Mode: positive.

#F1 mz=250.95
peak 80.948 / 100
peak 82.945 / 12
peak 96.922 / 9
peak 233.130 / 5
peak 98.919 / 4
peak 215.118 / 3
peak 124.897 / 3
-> Likely inorganic or metal-containing ion. tR 0.6 min.

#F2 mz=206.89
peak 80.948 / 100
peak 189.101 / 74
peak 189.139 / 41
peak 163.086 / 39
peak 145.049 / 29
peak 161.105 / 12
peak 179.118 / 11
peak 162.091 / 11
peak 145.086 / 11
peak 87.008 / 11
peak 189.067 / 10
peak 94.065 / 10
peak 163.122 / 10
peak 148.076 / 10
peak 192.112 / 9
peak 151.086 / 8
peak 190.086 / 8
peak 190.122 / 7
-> Formula: undetermined. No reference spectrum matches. tR 0.6 min.

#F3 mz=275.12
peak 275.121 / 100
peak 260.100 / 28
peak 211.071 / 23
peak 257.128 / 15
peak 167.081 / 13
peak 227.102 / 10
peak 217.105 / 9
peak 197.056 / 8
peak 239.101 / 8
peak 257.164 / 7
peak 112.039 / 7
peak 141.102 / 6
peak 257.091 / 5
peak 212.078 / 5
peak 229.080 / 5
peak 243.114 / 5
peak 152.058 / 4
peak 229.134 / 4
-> Formula: undetermined. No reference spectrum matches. tR 0.6 min.

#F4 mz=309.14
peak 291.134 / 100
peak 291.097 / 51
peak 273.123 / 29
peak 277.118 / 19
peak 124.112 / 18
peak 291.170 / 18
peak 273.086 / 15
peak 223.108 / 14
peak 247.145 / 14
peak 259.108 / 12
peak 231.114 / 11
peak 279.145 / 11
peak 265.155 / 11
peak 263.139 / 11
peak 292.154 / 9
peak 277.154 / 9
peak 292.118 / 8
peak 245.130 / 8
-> Small ions: 124.112 C8H14N+. Formula: undetermined. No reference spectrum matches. tR 0.6 min.

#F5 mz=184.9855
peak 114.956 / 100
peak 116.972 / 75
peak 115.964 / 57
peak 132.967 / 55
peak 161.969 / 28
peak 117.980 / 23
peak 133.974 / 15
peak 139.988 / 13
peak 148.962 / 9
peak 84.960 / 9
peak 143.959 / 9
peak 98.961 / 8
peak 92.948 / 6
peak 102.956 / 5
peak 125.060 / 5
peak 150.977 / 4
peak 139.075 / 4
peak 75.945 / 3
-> Likely inorganic or metal-containing ion. tR 0.8 min.

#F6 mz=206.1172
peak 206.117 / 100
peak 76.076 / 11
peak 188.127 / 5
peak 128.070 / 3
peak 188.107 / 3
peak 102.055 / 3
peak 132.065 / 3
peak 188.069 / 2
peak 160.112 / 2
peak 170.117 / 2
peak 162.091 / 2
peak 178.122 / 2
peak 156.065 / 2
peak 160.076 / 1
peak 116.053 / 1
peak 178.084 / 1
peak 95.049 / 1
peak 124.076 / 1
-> Small ions: 128.070 C6H10NO2+, 102.055 C4H8NO2+, 76.076 C3H10NO+. Formula: undetermined. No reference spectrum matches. tR 1.6 min.

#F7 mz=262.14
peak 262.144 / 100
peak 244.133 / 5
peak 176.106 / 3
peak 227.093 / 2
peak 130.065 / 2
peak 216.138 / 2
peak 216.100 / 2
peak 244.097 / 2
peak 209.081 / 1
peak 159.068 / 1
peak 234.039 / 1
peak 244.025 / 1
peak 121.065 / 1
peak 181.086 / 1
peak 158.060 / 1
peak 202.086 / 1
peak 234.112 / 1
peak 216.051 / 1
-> Small ions: 121.065 C8H9O+. Formula: undetermined. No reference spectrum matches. tR 2.3 min.

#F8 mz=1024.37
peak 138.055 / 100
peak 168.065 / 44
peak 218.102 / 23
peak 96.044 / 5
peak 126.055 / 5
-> Small ions: 168.065 C8H10NO3+, 138.055 C7H8NO2+, 96.044 C5H6NO+. Formula: undetermined. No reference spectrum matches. tR 2.5 min.

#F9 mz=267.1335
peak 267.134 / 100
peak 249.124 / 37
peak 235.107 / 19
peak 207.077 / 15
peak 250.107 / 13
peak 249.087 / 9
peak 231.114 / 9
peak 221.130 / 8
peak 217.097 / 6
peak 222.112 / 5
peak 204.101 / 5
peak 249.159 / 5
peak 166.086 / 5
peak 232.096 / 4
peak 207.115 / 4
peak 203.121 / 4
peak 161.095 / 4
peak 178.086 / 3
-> Small ions: 161.095 C11H13O+. Formula: undetermined. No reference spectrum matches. tR 2.6 min.

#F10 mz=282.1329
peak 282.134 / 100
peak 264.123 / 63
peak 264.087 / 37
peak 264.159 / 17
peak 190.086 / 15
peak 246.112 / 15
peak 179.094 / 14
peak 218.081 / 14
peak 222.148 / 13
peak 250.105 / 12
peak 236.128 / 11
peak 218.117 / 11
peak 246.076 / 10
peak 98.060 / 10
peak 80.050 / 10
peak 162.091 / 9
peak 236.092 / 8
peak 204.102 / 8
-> Small ions: 98.060 C5H8NO+, 80.050 C5H6N+. Formula: undetermined. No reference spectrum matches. tR 2.9 min.

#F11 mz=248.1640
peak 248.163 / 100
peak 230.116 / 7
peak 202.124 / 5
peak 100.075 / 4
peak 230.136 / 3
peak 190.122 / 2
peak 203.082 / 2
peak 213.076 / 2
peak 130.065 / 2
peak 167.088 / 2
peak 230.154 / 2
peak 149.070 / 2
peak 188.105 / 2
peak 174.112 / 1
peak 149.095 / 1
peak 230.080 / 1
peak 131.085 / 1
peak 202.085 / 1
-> Small ions: 149.095 C10H13O+, 130.065 C9H8N+, 100.075 C5H10NO+. Formula: undetermined. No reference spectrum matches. tR 3.2 min.

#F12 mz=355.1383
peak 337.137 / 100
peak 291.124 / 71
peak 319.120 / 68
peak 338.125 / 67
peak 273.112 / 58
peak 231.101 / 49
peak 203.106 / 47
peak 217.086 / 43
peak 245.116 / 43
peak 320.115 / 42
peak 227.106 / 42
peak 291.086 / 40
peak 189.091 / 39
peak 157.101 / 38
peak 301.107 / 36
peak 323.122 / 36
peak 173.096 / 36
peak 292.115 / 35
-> Small ions: 157.101 C12H13+. Formula: undetermined. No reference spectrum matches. tR 3.4 min.

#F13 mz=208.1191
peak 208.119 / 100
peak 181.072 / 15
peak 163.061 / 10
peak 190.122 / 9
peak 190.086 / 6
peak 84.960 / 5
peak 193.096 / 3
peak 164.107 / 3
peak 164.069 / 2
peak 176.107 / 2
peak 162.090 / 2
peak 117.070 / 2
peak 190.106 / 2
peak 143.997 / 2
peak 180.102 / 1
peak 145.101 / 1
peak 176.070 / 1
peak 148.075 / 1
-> Small ions: 164.107 C10H14NO+. Formula: undetermined. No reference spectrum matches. tR 3.5 min.

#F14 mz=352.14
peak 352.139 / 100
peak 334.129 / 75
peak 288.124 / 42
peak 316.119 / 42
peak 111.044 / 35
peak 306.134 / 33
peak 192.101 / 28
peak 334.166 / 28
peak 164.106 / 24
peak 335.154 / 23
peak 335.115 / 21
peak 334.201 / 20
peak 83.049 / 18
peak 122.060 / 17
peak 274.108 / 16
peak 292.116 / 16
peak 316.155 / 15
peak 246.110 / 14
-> Small ions: 164.106 C10H14NO+, 111.044 C6H7O2+, 83.049 C5H7O+. Formula: undetermined. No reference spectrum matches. tR 3.7 min.

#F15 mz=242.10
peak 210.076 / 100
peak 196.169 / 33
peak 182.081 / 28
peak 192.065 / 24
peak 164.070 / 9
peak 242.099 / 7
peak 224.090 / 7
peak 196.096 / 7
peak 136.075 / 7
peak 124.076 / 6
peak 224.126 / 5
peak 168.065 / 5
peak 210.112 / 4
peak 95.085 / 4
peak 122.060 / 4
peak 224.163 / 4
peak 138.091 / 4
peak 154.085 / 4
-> Small ions: 136.075 C8H10NO+. Formula: undetermined. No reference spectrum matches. tR 3.8 min.

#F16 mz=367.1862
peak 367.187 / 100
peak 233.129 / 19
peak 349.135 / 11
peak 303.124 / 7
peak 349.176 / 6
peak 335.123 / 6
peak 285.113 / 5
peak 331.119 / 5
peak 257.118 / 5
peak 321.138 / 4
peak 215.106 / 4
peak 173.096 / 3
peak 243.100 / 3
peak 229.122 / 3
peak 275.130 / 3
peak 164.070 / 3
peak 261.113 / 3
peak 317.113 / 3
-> Formula: undetermined. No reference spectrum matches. tR 3.8 min.

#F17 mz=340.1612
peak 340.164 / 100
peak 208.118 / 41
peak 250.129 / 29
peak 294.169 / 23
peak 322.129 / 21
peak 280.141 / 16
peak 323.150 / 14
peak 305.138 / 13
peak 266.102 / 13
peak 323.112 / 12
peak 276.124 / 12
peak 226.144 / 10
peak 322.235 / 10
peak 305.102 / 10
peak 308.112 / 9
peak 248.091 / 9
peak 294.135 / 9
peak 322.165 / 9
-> Formula: undetermined. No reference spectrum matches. tR 4.2 min.

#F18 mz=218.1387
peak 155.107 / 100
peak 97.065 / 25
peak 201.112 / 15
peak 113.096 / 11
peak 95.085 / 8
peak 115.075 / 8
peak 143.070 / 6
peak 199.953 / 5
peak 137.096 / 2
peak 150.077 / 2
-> Small ions: 155.107 C9H15O2+, 113.096 C7H13O+, 97.065 C6H9O+. Formula: undetermined. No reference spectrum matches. tR 4.4 min.

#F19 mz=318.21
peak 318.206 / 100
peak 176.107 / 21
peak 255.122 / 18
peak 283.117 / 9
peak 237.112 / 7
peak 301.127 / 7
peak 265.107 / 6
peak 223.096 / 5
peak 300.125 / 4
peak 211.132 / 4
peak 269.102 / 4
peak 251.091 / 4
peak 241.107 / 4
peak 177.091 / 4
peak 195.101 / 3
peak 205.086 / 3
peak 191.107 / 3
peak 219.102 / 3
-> Formula: undetermined. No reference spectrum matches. tR 4.6 min.

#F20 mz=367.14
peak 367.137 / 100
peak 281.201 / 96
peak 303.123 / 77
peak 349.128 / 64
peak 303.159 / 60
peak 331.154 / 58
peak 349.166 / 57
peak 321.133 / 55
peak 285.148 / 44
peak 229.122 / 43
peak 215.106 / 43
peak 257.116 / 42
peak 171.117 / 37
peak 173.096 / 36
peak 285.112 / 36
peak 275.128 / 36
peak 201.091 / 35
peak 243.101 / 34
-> Small ions: 171.117 C13H15+. Formula: undetermined. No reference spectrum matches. tR 5.0 min.

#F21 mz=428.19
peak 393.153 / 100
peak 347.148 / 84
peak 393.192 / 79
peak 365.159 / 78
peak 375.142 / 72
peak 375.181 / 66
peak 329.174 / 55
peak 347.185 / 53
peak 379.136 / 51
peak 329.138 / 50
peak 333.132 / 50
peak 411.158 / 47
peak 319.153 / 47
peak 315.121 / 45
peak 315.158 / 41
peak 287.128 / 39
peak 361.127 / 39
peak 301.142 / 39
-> Formula: undetermined. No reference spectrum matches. tR 6.1 min.

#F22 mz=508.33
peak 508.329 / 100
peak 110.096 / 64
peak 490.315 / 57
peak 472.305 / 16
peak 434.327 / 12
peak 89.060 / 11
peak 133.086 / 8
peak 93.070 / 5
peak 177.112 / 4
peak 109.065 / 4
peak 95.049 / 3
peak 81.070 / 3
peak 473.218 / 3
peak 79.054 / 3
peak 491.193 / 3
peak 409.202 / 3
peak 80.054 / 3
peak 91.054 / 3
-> Small ions: 110.096 C7H12N+, 93.070 C7H9+, 89.060 C4H9O2+. Formula: undetermined. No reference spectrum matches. tR 6.2 min.

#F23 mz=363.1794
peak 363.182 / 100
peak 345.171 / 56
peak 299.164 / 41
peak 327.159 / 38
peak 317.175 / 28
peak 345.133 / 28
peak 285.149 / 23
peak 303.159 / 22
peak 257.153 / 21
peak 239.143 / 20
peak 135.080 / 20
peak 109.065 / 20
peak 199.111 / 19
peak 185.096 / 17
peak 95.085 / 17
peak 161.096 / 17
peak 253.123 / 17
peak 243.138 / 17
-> Small ions: 135.080 C9H11O+, 109.065 C7H9O+, 95.085 C7H11+. Formula: undetermined. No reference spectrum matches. tR 6.3 min.

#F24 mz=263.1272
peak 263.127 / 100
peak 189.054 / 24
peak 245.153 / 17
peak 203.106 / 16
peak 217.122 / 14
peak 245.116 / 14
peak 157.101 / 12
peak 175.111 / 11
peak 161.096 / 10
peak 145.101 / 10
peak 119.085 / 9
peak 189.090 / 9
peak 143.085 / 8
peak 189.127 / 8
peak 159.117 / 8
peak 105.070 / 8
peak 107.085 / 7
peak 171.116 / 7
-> Small ions: 157.101 C12H13+, 143.085 C11H11+, 119.085 C9H11+. Formula: undetermined. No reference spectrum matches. tR 7.2 min.

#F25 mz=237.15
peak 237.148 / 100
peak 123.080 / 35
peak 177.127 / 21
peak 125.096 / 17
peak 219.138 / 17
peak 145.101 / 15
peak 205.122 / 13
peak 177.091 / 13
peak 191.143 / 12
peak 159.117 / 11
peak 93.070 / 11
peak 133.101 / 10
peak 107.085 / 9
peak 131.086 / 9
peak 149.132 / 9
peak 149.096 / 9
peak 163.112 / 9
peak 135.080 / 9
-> Small ions: 159.117 C12H15+, 125.096 C8H13O+, 123.080 C8H11O+. Formula: undetermined. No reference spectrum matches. tR 7.5 min.
